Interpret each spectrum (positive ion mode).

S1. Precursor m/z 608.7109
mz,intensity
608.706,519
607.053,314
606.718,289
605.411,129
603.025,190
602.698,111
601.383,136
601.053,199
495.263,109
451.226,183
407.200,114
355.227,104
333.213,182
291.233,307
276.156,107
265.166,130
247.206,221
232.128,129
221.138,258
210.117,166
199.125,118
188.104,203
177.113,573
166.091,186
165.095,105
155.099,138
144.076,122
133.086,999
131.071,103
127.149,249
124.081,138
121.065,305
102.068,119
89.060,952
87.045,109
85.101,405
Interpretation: Low-mass fragments fit 144.076 C5H10N3O2+, 131.071 C6H11O3+, 127.149 C9H19+, 89.060 C4H9O2+, 87.045 C4H7O2+, 85.101 C6H13+. Formula: undetermined. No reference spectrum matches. Observed at 6.2 min.

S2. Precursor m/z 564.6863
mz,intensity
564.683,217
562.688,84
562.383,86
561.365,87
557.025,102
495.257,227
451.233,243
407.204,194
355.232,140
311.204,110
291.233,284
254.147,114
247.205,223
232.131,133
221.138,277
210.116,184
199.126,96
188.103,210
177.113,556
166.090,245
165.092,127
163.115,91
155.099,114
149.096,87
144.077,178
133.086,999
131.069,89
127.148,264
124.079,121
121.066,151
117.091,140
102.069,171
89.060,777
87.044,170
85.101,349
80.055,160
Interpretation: Low-mass fragments fit 144.077 C5H10N3O2+, 127.148 C9H19+, 121.066 C8H9O+, 117.091 C6H13O2+, 89.060 C4H9O2+, 87.044 C4H7O2+, 85.101 C6H13+. Formula: undetermined. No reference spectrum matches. Observed at 6.2 min.

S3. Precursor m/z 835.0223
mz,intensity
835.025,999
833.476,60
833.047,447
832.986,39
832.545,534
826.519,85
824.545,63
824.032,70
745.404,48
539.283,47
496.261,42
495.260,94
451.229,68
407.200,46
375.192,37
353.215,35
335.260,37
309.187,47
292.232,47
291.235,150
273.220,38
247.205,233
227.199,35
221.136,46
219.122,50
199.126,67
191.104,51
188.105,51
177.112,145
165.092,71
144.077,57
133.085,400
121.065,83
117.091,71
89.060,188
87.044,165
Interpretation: Low-mass fragments fit 144.077 C5H10N3O2+, 121.065 C8H9O+, 89.060 C4H9O2+, 87.044 C4H7O2+. Formula: undetermined. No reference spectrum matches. Observed at 6.2 min.

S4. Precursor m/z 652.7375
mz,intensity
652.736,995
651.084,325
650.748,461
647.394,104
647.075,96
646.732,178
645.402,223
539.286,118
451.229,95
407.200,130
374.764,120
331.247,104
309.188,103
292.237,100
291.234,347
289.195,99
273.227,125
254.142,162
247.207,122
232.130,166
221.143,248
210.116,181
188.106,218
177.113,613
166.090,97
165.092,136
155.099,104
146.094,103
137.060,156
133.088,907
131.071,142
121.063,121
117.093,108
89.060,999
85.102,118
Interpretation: Low-mass fragments fit 131.071 C6H11O3+, 89.060 C4H9O2+, 85.102 C6H13+. Formula: undetermined. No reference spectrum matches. Observed at 6.2 min.

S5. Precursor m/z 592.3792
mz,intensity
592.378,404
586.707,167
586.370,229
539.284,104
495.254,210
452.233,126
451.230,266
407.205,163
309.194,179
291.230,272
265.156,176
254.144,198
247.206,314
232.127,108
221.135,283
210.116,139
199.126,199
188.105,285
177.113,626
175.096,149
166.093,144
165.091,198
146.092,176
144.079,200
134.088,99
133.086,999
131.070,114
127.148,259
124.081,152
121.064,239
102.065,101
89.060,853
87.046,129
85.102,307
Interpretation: Low-mass fragments fit 146.092 C5H12N3O2+, 127.148 C9H19+, 102.065 C3H8N3O+, 89.060 C4H9O2+, 85.102 C6H13+. Formula: undetermined. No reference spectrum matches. Observed at 6.2 min.

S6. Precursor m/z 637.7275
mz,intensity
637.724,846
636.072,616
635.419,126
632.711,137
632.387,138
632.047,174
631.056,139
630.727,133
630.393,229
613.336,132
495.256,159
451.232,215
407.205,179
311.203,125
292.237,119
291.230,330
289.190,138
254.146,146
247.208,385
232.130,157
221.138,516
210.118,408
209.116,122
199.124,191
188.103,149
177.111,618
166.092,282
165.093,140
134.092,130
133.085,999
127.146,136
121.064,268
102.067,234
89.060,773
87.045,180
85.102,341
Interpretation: Low-mass fragments fit 89.060 C4H9O2+, 87.045 C4H7O2+, 85.102 C6H13+. Formula: undetermined. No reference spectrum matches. Observed at 6.2 min.

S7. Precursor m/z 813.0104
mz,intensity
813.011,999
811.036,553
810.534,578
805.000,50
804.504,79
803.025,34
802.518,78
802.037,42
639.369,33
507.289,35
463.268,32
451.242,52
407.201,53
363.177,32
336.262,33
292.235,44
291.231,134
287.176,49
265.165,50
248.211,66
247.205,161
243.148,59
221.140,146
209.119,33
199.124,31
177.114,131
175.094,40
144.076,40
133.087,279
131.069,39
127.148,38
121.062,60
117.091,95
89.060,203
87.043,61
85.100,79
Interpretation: Low-mass fragments fit 133.087 C6H13O3+, 127.148 C9H19+, 89.060 C4H9O2+, 87.043 C4H7O2+. Formula: undetermined. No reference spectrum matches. Observed at 6.2 min.

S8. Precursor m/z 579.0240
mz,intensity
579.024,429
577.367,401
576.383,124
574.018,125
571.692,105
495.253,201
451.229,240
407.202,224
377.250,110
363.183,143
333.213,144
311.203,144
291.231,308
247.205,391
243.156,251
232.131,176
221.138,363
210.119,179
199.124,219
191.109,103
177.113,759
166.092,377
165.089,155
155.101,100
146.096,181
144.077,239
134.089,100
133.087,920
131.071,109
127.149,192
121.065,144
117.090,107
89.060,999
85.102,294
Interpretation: Low-mass fragments fit 146.096 C10H12N+, 133.087 C6H13O3+, 131.071 C6H11O3+, 127.149 C9H19+, 89.060 C4H9O2+. Formula: undetermined. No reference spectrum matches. Observed at 6.2 min.

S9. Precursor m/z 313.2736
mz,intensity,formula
313.274,179,C19H37O3+ (precursor)
296.269,258,
295.265,999,C19H35O2+
295.224,255,
277.248,199,
260.240,170,
259.243,494,C19H31+
237.221,216,C16H29O+
237.170,88,
233.229,99,
205.205,105,
175.146,170,
163.149,105,C12H19+
161.134,185,C12H17+
148.117,85,
137.133,213,C10H17+
136.113,85,
135.116,525,
133.102,360,C10H13+
125.059,102,C7H9O2+
123.116,153,C9H15+
121.100,437,
119.085,196,C9H11+
113.056,91,
111.083,97,
109.100,264,
107.085,162,C8H11+
99.083,94,
97.105,187,
97.066,91,
95.086,687,C7H11+
93.070,335,C7H9+
87.045,165,C4H7O2+
83.085,153,C6H11+
83.049,94,C5H7O+
81.073,261,
Interpretation: Likely formula C19H36O3 ([M+H]+, ion C19H37O3+). Observed at 6.2 min.

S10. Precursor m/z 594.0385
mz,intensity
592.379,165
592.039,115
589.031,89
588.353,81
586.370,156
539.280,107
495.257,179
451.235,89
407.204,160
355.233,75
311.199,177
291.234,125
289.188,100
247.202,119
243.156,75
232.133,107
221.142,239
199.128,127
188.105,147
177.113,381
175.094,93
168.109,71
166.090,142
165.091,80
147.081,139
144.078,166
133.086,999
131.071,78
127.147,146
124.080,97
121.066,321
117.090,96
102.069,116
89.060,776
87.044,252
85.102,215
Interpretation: Low-mass fragments fit 131.071 C6H11O3+, 127.147 C9H19+, 89.060 C4H9O2+, 87.044 C4H7O2+, 85.102 C6H13+. Formula: undetermined. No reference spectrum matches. Observed at 6.2 min.

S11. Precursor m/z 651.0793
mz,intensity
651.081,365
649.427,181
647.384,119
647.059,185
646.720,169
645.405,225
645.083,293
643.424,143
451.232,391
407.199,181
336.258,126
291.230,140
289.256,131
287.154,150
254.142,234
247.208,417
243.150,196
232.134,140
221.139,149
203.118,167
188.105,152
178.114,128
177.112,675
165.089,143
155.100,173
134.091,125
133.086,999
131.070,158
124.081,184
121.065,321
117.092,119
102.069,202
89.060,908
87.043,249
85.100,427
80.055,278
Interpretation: Low-mass fragments fit 117.092 C6H13O2+, 89.060 C4H9O2+. Formula: undetermined. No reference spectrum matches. Observed at 6.1 min.

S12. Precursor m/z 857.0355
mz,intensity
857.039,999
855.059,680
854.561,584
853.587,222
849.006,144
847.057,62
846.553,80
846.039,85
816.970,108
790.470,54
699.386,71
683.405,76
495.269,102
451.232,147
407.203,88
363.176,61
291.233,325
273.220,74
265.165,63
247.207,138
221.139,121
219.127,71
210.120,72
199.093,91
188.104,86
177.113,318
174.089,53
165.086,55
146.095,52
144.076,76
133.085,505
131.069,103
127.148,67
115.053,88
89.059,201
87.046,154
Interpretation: Low-mass fragments fit 127.148 C9H19+, 89.059 C4H9O2+. Formula: undetermined. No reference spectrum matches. Observed at 6.2 min.

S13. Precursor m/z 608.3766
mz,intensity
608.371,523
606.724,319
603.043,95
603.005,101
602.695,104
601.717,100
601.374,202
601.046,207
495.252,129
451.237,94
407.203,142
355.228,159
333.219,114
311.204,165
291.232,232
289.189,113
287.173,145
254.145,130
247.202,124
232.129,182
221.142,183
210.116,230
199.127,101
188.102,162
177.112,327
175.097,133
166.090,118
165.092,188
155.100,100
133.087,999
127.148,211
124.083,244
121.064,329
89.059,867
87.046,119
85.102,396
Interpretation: Low-mass fragments fit 165.092 C10H13O2+, 133.087 C6H13O3+, 127.148 C9H19+, 89.059 C4H9O2+, 85.102 C6H13+. Formula: undetermined. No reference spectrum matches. Observed at 6.2 min.

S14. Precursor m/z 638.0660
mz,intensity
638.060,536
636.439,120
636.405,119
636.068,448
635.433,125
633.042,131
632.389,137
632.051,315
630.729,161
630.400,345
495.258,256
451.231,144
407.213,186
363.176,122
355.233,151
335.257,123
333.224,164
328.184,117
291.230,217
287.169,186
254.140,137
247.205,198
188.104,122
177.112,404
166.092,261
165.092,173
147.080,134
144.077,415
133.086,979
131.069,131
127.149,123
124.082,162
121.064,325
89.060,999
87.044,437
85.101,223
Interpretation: Low-mass fragments fit 133.086 C6H13O3+, 127.149 C9H19+, 89.060 C4H9O2+, 87.044 C4H7O2+, 85.101 C6H13+. Formula: undetermined. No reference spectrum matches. Observed at 6.1 min.

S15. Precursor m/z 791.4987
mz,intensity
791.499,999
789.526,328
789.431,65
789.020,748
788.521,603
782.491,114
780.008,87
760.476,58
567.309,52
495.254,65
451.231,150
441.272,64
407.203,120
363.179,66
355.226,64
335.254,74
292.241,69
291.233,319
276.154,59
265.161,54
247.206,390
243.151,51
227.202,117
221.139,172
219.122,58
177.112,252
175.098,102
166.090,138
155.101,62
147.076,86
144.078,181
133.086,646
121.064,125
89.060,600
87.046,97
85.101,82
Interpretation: Low-mass fragments fit 147.076 C5H11N2O3+, 89.060 C4H9O2+, 85.101 C6H13+. Formula: undetermined. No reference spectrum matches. Observed at 6.2 min.

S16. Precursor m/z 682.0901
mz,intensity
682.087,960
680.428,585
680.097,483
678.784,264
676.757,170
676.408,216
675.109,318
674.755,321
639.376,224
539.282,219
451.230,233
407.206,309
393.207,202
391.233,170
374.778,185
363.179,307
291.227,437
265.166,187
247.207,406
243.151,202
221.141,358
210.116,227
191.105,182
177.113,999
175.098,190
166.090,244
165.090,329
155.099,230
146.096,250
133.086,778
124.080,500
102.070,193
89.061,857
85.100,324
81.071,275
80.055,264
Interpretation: Low-mass fragments fit 146.096 C10H12N+, 89.061 C4H9O2+, 81.071 C6H9+. Formula: undetermined. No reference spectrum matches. Observed at 6.1 min.

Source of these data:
Source: Homo sapiens
MS platform: maXis impact HD
Run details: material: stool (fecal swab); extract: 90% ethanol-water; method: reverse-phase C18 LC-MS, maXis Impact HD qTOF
Project: American Gut Phase 1 - Metabolomics
